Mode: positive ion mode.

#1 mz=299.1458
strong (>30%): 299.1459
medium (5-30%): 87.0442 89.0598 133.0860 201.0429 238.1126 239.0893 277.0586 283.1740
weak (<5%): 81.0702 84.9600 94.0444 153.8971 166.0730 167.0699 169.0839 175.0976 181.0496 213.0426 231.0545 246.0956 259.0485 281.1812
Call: Likely formula C13H24O6 ([M+Na]+, ion C13H24NaO6+). A better scan would help confirm this. Confidence 0.71. Observed at 0.6 min.
Peaks:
81.0702 C6H9+
87.0442 C4H7O2+
89.0598 C4H9O2+
133.0860 C6H13O3+
169.0839 C7H14NaO3+
239.0893 C10H16NaO5+ (C3H8O lost)
299.1459 C13H24NaO6+ precursor

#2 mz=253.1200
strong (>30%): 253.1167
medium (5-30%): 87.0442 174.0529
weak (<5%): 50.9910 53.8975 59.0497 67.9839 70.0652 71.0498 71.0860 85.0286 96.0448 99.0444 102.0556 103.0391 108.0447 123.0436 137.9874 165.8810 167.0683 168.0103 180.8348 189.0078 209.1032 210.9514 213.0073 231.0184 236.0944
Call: Candidate ion formulas, none certain: C10H22O5P+, score 0.58. Top candidate: [M+H]+ of C10H21O5P. Under C10H22O5P+: peaks explained: 123.0436 C7H7O2+, 99.0444 C5H7O2+, 87.0442 C4H7O2+, 85.0286 C4H5O2+, 71.0860 C5H11+, 71.0498 C4H7O+, 59.0497 C3H7O+. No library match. Observed at 0.6 min.

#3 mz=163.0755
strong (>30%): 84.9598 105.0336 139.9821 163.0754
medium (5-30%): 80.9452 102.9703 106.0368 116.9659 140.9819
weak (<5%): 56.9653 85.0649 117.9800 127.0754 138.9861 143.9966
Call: Ion formula C10H11O2+; adduct and structure open. Some main peaks are unassigned, so the spectrum may be mixed. Observed at 0.6 min.

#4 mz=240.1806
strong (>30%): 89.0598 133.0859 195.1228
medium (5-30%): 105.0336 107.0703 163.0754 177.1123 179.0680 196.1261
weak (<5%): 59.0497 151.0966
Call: [M+NH4]+ of C10H22O5, probably 3,6,9,12-Tetraoxatetradecan-1-ol, CCOCCOCCOCCOCCO. Confidence 0.73. Observed at 0.6 min.
Ranked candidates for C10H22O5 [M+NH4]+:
0.73 3,6,9,12-Tetraoxatetradecan-1-ol, CCOCCOCCOCCOCCO
0.27 not listed
Peaks:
89.0598 C4H9O2+
107.0703 C4H11O3+ from *OCCOCCO
151.0966 C6H15O4+ from *OCCOCCOCCO
177.1123 C8H17O4+ (C2H9NO lost)
195.1228 C8H19O5+ (C2H7N lost)

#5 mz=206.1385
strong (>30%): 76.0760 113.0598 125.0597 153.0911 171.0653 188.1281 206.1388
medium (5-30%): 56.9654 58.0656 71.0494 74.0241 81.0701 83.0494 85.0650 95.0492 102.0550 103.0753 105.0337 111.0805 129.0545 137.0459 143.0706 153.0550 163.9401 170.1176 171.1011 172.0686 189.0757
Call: Likely Dexpanthenol, CC(C)(CO)C(O)C(=O)NCCCO or a close isomer (C9H19NO4, [M+H]+). Confidence 0.76. Observed at 0.6 min.
Ranked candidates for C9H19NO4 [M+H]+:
0.49 Dexpanthenol, CC(C)(CO)C(O)C(=O)NCCCO
0.04 2,4-dihydroxy-N-(3-hydroxypropyl)-2,3-dimethylbutanamide, CC(CO)C(C)(O)C(=O)NCCCO
0.03 CC(C)(CO)C(O)C(=O)OCCCN (in silico)
0.44 not listed
Peaks:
58.0656 C3H8N+
71.0494 C4H7O+
74.0241 C2H4NO2+
76.0760 C3H10NO+
81.0701 C6H9+
83.0494 C5H7O+
85.0650 C5H9O+
95.0492 C6H7O+
102.0550 C4H8NO2+
103.0753 C5H11O2+
105.0337 C7H5O+
111.0805 C7H11O+ (C2H9NO3 lost)
113.0598 C6H9O2+ (C3H11NO2 lost)
125.0597 C7H9O2+ (C2H11NO2 lost)
129.0545 C6H9O3+ (C3H11NO lost)
143.0706 C7H11O3+ (C2H9NO lost)
153.0911 C9H13O2+ (2 H2O + NH3 lost)
170.1176 C9H16NO2+ (2 H2O lost)
171.1011 C9H15O3+ (H2O + NH3 lost)
188.1281 C9H18NO3+ (H2O lost)
206.1388 C9H20NO4+ precursor

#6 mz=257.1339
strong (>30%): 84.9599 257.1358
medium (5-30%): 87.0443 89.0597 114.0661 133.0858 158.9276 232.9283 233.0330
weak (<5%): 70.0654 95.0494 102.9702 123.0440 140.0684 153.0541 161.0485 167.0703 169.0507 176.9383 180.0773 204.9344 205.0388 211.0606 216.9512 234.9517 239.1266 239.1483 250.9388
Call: Fragments with one fitting formula: 114.0661 C4H8N3O+, 95.0494 C6H7O+, 89.0597 C4H9O2+, 87.0443 C4H7O2+, 70.0654 C4H8N+. Possible markers: 89.0597 (polyethylene glycol unit). No formula scored well. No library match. Observed at 0.6 min.

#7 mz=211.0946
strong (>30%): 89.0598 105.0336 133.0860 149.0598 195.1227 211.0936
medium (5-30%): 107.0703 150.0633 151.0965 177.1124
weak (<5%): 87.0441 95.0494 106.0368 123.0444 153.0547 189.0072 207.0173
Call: Tentative composition C9H16NaO4+. This spectrum alone may not be enough to confirm it. Confidence 0.67. Observed at 0.6 min.
Peaks:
87.0441 C4H7O2+
89.0598 C4H9O2+
105.0336 C7H5O+
107.0703 C4H11O3+
133.0860 C6H13O3+ (C3H3NaO lost)
151.0965 C6H15O4+ (C3HNa lost)
211.0936 C9H16NaO4+ precursor

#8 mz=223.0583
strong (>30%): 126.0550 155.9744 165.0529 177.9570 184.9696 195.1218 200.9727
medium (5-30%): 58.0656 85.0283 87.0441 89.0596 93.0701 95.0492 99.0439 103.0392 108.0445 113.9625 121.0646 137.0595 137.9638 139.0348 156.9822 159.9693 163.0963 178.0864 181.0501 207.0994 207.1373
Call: Ion formula C9H12NaO5+; adduct and structure open. This ion alone may not settle the call. Some main peaks are unassigned, so the spectrum may be mixed. Observed at 0.6 min.

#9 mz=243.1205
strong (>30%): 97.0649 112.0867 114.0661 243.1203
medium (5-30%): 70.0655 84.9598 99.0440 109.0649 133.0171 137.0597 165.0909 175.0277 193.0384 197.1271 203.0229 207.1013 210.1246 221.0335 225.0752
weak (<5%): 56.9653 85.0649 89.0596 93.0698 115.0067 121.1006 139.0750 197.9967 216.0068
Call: Fragments with one fitting formula: 121.1006 C9H13+, 114.0661 C4H8N3O+, 112.0867 C5H10N3+, 93.0698 C7H9+, 89.0596 C4H9O2+, 70.0655 C4H8N+. Possible markers: 70.0655 (proline immonium). No formula scored well. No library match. Observed at 0.6 min.

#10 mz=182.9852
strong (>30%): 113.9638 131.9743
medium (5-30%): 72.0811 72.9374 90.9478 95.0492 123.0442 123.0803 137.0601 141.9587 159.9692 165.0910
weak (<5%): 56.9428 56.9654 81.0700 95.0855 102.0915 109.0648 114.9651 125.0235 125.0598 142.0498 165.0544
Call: Likely inorganic or metal-containing ion. Confidence 0.80. Observed at 0.6 min.

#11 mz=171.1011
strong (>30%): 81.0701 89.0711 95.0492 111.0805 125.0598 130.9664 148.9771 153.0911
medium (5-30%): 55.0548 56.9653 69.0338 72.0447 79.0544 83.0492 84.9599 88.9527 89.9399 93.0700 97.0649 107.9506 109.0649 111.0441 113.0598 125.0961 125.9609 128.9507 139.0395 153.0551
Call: Likely formula C9H14O3 ([M+H]+, ion C9H15O3+). Confidence 0.98. Observed at 0.6 min.
Peaks:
55.0548 C4H7+
69.0338 C4H5O+
79.0544 C6H7+ (C3H8O3 lost)
81.0701 C6H9+ (C3H6O3 lost)
83.0492 C5H7O+ (C4H8O2 lost)
93.0700 C7H9+ (C2H6O3 lost)
95.0492 C6H7O+ (C3H8O2 lost)
97.0649 C6H9O+ (C3H6O2 lost)
109.0649 C7H9O+ (C2H6O2 lost)
111.0441 C6H7O2+ (C3H8O lost)
111.0805 C7H11O+ (C2H4O2 lost)
113.0598 C6H9O2+ (C3H6O lost)
125.0598 C7H9O2+ (C2H6O lost)
125.0961 C8H13O+ (CH2O2 lost)
153.0911 C9H13O2+ (H2O lost)

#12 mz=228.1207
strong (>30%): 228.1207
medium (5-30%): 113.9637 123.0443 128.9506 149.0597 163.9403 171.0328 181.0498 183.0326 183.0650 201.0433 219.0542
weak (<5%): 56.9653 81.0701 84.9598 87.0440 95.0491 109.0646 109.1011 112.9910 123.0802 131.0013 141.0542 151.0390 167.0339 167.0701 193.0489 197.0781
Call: Tentative composition C9H19NNaO4+. A better scan would help confirm this. Observed at 0.6 min.

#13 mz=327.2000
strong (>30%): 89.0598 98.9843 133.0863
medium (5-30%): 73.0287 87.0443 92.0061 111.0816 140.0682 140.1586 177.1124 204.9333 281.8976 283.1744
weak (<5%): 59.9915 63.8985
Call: Tentatively heptaethylene glycol, OCCOCCOCCOCCOCCOCCOCCO (C14H30O8, [M+H]+). Confidence 0.57. Observed at 0.6 min.
Ranked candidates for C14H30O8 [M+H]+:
0.57 heptaethylene glycol, OCCOCCOCCOCCOCCOCCOCCO
0.43 not listed
Peaks:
73.0287 C3H5O2+
87.0443 C4H7O2+
89.0598 C4H9O2+
133.0863 C6H13O3+
177.1124 C8H17O4+
283.1744 C12H27O7+ (C2H4O lost)

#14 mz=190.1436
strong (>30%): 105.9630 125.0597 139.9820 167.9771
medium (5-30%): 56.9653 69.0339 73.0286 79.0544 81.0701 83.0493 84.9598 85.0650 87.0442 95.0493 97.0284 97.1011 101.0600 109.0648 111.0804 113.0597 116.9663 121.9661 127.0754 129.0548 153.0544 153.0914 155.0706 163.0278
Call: Likely formula C9H16O3 ([M+NH4]+, ion C9H20NO3+). Some main peaks are unassigned, so the spectrum may be mixed. Observed at 0.7 min.

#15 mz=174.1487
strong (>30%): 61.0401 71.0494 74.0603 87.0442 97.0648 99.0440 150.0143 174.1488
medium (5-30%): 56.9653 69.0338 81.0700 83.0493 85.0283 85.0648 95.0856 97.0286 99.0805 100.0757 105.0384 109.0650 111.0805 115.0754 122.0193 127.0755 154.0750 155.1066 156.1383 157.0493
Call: Tentatively CC1(C)CC(O)CC(C)(C)N1O (C9H19NO2, [M+H]+). Confidence 0.53. Observed at 0.7 min.
Ranked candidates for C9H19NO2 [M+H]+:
0.53 CC1(C)CC(O)CC(C)(C)N1O
0.03 3,3,7,7-tetramethyloxazepan-5-ol, CC1(C)CC(O)CC(C)(C)ON1
0.44 not listed
Peaks:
69.0338 C4H5O+
71.0494 C4H7O+
74.0603 C3H8NO+
81.0700 C6H9+ (C3H11NO2 lost)
83.0493 C5H7O+ (C4H13NO lost)
85.0283 C4H5O2+ (C5H15N lost)
85.0648 C5H9O+ (C4H11NO lost)
87.0442 C4H7O2+ (C5H13N lost)
95.0856 C7H11+ (C2H9NO2 lost)
97.0648 C6H9O+ (C3H11NO lost)
99.0805 C6H11O+ (C3H9NO lost)
100.0757 C5H10NO+ (C4H10O lost)
111.0805 C7H11O+ (C2H9NO lost)
115.0754 C6H11O2+ (C3H9N lost)
156.1383 C9H18NO+ (H2O lost)
174.1488 C9H20NO2+ precursor

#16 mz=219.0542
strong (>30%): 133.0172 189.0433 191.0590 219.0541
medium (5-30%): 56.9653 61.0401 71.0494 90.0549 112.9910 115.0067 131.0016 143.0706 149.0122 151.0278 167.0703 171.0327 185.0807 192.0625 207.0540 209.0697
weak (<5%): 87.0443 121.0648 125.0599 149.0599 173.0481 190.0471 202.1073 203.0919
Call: Probably not a sample metabolite as such: calcium adduct ion, CaC7H15O5+. Confidence 0.96. Observed at 0.7 min.

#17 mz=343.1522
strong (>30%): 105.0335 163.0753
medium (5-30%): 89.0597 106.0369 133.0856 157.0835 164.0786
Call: Tentatively Di(propylene glycol) dibenzoate, CC(COCC(C)OC(=O)c1ccccc1)OC(=O)c1ccccc1 (C20H22O5, [M+H]+). Likely class: Benzene and substituted derivatives. Confidence 0.60. Observed at 0.7 min.
Ranked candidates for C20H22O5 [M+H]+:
0.60 Di(propylene glycol) dibenzoate, CC(COCC(C)OC(=O)c1ccccc1)OC(=O)c1ccccc1
0.11 2-(2-benzoyloxypropoxy)propyl benzoate, CC(COC(=O)c1ccccc1)OCC(C)OC(=O)c1ccccc1
0.10 3-(3-benzoyloxypropoxy)propyl benzoate, O=C(OCCCOCCCOC(=O)c1ccccc1)c1ccccc1
0.09 2-(1-benzoyloxypropan-2-yloxy)propyl benzoate, CC(COC(=O)c1ccccc1)OC(C)COC(=O)c1ccccc1
0.10 not listed
Peaks:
105.0335 C7H5O+
163.0753 C10H11O2+

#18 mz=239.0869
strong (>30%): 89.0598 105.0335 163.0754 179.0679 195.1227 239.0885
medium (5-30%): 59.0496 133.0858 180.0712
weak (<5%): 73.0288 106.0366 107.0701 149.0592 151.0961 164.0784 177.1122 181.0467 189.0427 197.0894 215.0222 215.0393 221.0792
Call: Fragments with one fitting formula: 73.0288 C3H5O2+, 59.0496 C3H7O+. No formula scored well. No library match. Observed at 0.7 min.

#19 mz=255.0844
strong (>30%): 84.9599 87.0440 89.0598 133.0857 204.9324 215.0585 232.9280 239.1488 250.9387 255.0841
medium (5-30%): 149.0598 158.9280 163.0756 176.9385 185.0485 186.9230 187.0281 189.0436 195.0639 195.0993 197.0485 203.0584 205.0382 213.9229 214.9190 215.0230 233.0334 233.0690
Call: Ion formula C10H16NaO6+; adduct and structure open. A better scan would help confirm this. Some main peaks are unassigned, so the spectrum may be mixed. Observed at 0.7 min.

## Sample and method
Species: Homo sapiens
MS platform: Q Exactive
Method: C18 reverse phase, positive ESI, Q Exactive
Time: day 3
Material: oral cavity swab
Extract: ethanol-water (9:1)
